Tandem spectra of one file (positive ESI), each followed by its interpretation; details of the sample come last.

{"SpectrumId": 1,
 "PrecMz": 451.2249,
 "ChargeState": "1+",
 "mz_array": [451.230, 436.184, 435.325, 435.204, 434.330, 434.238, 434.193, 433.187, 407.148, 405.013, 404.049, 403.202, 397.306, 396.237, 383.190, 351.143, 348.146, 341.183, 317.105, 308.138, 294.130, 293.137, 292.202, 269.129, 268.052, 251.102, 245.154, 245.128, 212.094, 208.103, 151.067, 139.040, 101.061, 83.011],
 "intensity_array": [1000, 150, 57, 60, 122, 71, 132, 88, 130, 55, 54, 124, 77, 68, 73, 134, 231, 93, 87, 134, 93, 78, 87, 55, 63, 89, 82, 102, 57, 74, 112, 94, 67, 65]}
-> Tentative composition C22H36NaO8+. This ion alone may not settle the call. Elutes at 112 s.

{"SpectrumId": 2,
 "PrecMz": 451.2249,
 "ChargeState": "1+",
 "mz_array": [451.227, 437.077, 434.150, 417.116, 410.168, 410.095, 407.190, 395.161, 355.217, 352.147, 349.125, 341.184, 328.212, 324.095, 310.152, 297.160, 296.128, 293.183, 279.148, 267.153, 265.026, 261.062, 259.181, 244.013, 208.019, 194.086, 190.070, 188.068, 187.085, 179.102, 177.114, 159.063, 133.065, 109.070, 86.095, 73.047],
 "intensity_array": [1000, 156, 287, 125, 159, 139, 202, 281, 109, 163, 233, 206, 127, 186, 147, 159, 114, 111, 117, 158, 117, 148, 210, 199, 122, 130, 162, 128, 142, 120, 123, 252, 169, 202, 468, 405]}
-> Mass differences fit C4H8 to 395.161. Fragments with one fitting formula: 86.095 C5H12N+. Commonly read as 86.095 (leucine or isoleucine immonium), though other structures fit. No confident formula. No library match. Elutes at 113 s.

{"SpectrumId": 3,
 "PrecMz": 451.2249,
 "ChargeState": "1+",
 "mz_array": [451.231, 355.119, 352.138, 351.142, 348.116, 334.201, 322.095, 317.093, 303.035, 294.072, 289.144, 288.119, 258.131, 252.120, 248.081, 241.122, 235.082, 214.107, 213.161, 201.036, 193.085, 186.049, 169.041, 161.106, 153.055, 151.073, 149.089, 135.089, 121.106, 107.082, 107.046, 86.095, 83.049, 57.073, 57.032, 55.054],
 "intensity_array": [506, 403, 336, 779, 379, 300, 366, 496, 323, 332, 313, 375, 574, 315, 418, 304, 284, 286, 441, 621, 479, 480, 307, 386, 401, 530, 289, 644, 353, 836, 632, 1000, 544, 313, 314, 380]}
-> Fragments with one fitting formula: 86.095 C5H12N+, 57.032 C3H5O+, 55.054 C4H7+. Commonly read as 86.095 (leucine or isoleucine immonium), though other structures fit. No confident formula. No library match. Elutes at 113 s.

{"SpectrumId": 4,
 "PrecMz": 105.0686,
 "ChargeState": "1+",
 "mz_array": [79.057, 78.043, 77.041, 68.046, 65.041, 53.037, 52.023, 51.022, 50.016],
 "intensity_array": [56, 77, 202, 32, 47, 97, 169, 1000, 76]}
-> The ion is C8H9+. This scan alone may not settle the call. Elutes at 115 s.
Peaks: 51.022 C4H3+ (loss of C4H6); 53.037 C4H5+ (loss of C4H4)

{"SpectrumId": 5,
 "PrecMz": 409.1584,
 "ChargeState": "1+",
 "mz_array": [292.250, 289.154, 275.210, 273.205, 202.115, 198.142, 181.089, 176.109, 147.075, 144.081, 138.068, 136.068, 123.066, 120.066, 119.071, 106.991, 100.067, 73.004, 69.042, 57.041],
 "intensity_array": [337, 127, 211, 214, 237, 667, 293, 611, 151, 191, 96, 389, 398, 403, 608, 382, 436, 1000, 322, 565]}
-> Tentative composition C22H26NaO6+. This scan alone may not settle the call. Elutes at 117 s.

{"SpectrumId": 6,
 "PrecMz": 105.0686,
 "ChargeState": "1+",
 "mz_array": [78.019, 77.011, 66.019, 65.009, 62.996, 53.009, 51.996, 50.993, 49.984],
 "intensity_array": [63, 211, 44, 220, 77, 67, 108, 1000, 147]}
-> The ion is C8H9+. This scan alone may not settle the call. Much of the strong signal is not assigned to this ion. Elutes at 119 s.

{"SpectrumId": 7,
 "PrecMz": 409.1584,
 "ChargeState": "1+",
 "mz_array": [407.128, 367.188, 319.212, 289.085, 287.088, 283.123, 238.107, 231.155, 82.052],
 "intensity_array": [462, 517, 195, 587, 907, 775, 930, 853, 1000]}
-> Tentative composition C22H26NaO6+. This scan alone may not settle the call. Elutes at 120 s.

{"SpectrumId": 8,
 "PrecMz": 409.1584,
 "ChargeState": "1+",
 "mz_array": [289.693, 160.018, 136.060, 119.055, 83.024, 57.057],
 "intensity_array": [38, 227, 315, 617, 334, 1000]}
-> Tentative composition C22H26NaO6+. This scan alone may not settle the call. Much of the strong signal is not assigned to this ion. Elutes at 120 s.

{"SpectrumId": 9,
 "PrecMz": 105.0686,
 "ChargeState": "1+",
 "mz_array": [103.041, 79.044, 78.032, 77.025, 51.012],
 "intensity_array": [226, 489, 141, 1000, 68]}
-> The ion is C8H9+. This scan alone may not settle the call. Elutes at 120 s.

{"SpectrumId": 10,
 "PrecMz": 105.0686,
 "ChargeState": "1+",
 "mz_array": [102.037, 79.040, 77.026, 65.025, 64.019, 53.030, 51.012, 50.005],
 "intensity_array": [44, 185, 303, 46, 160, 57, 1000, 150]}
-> Tentative composition C8H9+. Much of the strong signal is not assigned to this ion. Elutes at 120 s.

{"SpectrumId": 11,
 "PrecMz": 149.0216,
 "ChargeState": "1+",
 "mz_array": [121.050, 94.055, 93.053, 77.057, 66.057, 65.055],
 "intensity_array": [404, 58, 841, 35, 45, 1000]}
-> Tentative composition C8H5O3+. This scan alone may not settle the call. Much of the strong signal is not assigned to this ion. Elutes at 123 s.

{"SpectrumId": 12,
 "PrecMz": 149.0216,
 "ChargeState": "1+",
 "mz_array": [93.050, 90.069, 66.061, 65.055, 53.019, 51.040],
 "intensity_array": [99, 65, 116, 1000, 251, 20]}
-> Tentative composition C8H5O3+. This scan alone may not settle the call. Much of the strong signal is not assigned to this ion. Elutes at 123 s.

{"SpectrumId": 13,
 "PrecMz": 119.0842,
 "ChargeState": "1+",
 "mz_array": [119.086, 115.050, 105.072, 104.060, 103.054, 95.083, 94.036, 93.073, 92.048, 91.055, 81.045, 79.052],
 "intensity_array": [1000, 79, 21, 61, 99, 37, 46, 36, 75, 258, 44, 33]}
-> Tentative composition C9H11+. Elutes at 128 s.
Peaks: 79.052 C6H7+ (loss of C3H4); 91.055 C7H7+ (loss of C2H4); 103.054 C8H7+ (loss of CH4); 119.086 precursor

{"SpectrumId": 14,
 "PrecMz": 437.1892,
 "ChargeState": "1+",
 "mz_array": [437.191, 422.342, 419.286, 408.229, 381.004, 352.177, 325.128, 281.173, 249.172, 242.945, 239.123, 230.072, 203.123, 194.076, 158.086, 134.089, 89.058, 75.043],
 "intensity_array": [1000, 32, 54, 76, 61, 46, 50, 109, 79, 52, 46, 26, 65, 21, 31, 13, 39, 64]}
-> Tentative composition C24H30NaO6+. This ion alone may not settle the call. Elutes at 130 s.

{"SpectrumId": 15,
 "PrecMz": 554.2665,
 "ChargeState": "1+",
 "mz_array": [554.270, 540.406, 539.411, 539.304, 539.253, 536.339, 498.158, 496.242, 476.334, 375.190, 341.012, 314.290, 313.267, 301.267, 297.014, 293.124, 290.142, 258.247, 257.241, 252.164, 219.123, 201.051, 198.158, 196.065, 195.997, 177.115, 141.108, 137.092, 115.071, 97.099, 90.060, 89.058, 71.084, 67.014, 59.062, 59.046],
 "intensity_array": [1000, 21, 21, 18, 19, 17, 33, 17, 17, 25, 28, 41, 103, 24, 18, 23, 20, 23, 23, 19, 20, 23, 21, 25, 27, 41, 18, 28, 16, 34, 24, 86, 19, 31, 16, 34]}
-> Fragments with one fitting formula: 89.058 C4H9O2+, 71.084 C5H11+. Commonly read as 89.058 (polyethylene glycol unit), though other structures fit. No confident formula. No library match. Elutes at 130 s.

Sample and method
Organism: Antarctic bacteria
Acquired on: Agilent QTOF
Treatment: untreated control
Medium: R2YE
Project: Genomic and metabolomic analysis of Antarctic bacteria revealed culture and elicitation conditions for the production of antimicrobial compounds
Tags: Metabolome, Antarctic, Bacteria
